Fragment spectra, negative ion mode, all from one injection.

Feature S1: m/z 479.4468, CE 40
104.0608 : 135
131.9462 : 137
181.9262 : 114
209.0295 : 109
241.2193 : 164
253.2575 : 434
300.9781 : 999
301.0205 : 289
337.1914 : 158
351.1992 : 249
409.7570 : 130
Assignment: Tentative composition C31H59O3-. The spectrum may be mixed. Elutes at 688 s.

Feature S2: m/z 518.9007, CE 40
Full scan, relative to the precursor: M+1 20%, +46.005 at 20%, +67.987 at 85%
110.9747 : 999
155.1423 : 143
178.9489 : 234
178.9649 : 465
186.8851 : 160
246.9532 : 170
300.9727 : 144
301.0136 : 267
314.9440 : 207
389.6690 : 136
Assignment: Likely inorganic or metal-containing ion. (p = 0.80). Elutes at 672 s.

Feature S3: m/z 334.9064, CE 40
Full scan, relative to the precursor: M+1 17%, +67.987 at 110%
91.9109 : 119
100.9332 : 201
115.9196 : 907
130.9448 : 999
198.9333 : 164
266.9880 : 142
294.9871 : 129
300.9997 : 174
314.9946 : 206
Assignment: Likely inorganic or metal-containing ion. (p = 0.80). Elutes at 681 s.

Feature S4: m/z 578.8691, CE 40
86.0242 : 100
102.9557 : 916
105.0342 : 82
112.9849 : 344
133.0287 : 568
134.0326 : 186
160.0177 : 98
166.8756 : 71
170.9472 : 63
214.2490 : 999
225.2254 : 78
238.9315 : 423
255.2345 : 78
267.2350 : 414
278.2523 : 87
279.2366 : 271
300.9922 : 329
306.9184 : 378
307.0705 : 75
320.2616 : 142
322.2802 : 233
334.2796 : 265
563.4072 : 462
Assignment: Likely inorganic or metal-containing ion. A better scan would help confirm this. (p = 0.78) The spectrum may be mixed. Elutes at 683 s.

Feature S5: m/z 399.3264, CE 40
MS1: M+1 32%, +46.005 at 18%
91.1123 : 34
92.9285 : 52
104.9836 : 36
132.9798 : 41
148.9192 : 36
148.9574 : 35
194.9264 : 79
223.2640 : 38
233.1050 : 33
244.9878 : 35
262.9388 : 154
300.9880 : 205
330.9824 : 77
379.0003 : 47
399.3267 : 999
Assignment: Tentative composition C27H43O2-. Another ion of the same compound would help confirm this. Elutes at 687 s.

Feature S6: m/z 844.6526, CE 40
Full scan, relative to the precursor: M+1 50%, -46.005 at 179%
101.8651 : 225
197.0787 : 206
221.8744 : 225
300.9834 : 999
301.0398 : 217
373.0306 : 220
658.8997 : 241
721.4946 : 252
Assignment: Tentative composition C47H90NO11-. Elutes at 693 s.

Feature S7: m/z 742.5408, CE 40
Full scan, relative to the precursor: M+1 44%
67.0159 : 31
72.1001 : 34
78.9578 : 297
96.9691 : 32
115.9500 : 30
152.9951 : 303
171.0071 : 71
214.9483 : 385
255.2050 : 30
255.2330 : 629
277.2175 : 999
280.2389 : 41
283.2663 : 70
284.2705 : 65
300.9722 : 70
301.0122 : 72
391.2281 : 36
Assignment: Tentative composition C41H77NO8P-. Elutes at 653 s.

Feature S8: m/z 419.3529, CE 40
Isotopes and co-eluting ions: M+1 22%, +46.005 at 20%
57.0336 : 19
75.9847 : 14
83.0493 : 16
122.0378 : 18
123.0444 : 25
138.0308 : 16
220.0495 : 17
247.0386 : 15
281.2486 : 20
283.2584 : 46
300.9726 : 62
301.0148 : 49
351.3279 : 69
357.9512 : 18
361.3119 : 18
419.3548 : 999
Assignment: No formula scored well. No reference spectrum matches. Elutes at 652 s.

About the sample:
Organism: Triticum aestivum
Mass spectrometer: Thermo Q Exactive HF-X Orbitrap
Sample metadata: method: negative polarity, C18; extract: 80% methanol; material: grain; strain: Zhengmai 7698; sample source: wheat grains; cultivar: ZM7698
Project: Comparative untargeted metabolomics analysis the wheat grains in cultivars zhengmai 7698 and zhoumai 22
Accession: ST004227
